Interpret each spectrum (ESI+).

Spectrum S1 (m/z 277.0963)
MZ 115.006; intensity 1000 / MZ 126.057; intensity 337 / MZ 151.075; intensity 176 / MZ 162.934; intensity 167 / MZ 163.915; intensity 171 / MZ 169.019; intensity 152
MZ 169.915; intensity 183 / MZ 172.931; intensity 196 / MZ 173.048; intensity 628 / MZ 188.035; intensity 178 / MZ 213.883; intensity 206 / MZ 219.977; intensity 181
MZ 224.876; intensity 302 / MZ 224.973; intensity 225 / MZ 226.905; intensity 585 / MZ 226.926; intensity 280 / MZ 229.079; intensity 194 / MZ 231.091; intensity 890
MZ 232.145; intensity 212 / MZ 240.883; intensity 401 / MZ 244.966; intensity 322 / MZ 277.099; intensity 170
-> Probably not a sample metabolite as such: calcium adduct ion, CaC10H21O6+. A better scan would help confirm this. (p = 0.69). tR 444 s.

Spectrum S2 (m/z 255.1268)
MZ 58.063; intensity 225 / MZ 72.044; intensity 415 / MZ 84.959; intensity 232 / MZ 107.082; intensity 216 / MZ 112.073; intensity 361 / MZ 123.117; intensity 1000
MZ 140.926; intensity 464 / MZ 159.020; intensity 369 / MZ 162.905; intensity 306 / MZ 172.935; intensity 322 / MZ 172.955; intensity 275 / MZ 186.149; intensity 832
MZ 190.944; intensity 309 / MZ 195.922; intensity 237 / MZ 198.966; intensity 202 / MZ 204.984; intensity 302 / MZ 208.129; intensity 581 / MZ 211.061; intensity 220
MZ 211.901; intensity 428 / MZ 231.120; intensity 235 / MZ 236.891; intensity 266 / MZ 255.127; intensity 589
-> No confident match or formula. tR 446 s.

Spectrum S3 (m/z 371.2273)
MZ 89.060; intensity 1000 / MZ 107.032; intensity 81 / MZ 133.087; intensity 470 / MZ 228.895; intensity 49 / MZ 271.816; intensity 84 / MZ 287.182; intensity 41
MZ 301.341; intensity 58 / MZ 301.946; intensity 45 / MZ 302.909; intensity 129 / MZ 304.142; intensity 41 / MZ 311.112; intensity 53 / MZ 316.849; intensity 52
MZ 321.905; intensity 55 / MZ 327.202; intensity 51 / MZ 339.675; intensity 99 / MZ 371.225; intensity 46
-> Tentative composition C16H35O9+. Another ion of the same compound would help confirm this. (p = 0.82). tR 452 s.
Fragment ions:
89.060 = C4H9O2+
107.032 = C3H7O4+
133.087 = C6H13O3+
287.182 = C15H27O5+
327.202 = C14H31O8+
371.225 = C16H35O9+ (precursor)

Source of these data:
Source: Mus musculus
MS platform: 6545 Q-TOF LC/MS
Preparation in this study: BALF extracted with chloroform-methanol-water (1:3:1); LC-MS/MS on Agilent 6545 Q-TOF, Poroshell 120 SB-C18 column (2.1x100 mm, 2.7 um), positive mode.
Sample: latitude and longitude as deposited: 40.00 N, 83.02 W; treatment: sham (no EV treatment); health: ARDS model; material: bronchoalveolar lavage fluid; extract: chloroform-methanol-water (1:3:1)
Dataset: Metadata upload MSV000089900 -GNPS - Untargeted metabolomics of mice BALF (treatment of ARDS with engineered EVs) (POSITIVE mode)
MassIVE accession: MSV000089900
